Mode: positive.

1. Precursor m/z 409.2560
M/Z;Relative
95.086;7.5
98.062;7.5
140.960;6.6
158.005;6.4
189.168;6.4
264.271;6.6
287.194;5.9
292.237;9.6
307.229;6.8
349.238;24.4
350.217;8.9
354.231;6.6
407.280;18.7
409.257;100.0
Tentative composition C21H38NaO6+. This scan alone may not settle the call. Eluted at 6.7 min.

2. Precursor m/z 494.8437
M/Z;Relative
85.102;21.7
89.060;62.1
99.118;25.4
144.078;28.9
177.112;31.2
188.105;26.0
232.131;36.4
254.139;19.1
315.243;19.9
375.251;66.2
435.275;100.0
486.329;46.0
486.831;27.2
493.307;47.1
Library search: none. No confident formula. Small ions: 89.060 C4H9O2+. Possible markers: 89.060 (polyethylene glycol unit). Eluted at 6.7 min.

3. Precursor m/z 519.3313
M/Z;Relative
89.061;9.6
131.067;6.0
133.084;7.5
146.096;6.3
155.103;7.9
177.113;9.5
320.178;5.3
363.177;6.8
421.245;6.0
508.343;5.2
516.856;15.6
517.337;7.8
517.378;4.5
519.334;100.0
Tentative composition C30H47O7+. The call may need more than this one scan. Eluted at 6.7 min.

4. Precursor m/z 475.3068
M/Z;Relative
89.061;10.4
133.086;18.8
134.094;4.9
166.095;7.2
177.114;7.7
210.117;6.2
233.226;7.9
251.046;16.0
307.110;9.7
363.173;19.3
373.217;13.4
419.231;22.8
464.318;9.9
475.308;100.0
Tentative composition C28H43O6+. This scan alone may not settle the call. Eluted at 6.8 min.

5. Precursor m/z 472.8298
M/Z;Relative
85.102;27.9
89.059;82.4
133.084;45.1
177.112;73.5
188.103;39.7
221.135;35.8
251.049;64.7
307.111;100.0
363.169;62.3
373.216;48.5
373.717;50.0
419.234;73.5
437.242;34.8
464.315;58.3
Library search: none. No confident formula. Small ions: 89.059 C4H9O2+, 85.102 C6H13+. Possible markers: 89.059 (polyethylene glycol unit). Eluted at 6.8 min.

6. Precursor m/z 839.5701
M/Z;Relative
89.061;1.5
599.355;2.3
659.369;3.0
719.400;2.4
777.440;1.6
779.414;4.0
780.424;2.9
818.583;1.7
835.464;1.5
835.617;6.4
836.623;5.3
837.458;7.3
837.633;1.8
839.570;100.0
Tentative composition C41H84NaO15+. Another ion of the same compound would help confirm this. Eluted at 6.8 min.

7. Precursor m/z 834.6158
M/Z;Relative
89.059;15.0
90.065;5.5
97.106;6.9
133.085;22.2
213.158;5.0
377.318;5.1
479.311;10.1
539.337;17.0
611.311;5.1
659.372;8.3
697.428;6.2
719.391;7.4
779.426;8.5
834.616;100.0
Tentative composition C41H88NO15+. This scan alone may not settle the call. Eluted at 6.8 min.

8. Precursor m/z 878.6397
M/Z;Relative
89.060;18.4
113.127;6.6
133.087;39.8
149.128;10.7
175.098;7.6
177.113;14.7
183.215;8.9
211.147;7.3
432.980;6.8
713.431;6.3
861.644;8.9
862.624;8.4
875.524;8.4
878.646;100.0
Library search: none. No confident formula. Small ions: 149.128 C6H17N2O2+, 89.060 C4H9O2+. Possible markers: 89.060 (polyethylene glycol unit). Eluted at 6.8 min.

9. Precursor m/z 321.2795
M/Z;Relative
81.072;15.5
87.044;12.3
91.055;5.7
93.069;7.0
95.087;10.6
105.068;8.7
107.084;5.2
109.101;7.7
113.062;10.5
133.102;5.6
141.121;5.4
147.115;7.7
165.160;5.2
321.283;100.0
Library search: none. No confident formula. Small ions: 109.101 C8H13+, 93.069 C7H9+, 87.044 C4H7O2+. Eluted at 6.8 min.

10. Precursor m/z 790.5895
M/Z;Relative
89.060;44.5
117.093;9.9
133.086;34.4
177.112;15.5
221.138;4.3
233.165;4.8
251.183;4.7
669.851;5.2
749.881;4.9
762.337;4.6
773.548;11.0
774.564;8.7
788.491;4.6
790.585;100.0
Tentative composition C39H84NO14+. Estimated probability 0.58. Eluted at 6.8 min.
Peak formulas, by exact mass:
790.585: C39H84NO14+ precursor
221.138: C10H21O5+
177.112: C8H17O4+
89.060: C4H9O2+

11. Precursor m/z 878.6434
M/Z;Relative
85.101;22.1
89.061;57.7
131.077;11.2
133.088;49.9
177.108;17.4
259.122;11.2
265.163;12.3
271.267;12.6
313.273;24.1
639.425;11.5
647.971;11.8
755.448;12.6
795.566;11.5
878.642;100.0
Tentative composition C43H92NO16+. This scan alone may not settle the call. Eluted at 6.8 min.

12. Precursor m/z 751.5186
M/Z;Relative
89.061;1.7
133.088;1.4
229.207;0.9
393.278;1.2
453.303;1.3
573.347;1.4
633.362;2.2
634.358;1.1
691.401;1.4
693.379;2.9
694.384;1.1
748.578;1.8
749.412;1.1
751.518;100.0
Tentative composition C37H76NaO13+. Another ion of the same compound would help confirm this. Eluted at 6.8 min.

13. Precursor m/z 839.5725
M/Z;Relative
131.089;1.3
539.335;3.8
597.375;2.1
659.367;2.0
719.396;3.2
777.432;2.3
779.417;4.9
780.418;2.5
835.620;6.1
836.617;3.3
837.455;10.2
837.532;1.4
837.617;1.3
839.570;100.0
Tentative composition C41H84NaO15+. Another ion of the same compound would help confirm this. Eluted at 6.8 min.

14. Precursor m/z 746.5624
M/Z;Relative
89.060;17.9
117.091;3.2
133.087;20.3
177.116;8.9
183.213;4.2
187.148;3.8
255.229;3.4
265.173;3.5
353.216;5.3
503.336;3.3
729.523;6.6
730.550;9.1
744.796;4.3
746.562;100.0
Tentative composition C37H80NO13+. Eluted at 6.8 min.

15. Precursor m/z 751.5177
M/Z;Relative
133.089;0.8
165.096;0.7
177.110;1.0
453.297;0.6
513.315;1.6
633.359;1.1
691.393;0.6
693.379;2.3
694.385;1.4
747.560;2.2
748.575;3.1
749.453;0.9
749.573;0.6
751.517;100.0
Tentative composition C37H76NaO13+. Another ion of the same compound would help confirm this. Eluted at 6.8 min.

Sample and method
Organism: Homo sapiens
MS platform: maXis impact HD
Study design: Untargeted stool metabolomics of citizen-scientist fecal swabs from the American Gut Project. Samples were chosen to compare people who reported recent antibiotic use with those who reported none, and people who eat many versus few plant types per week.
Extract: 90% ethanol-water
Material: stool (fecal swab)
Method: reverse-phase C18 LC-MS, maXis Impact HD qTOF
Title: American Gut Phase 1 - Metabolomics
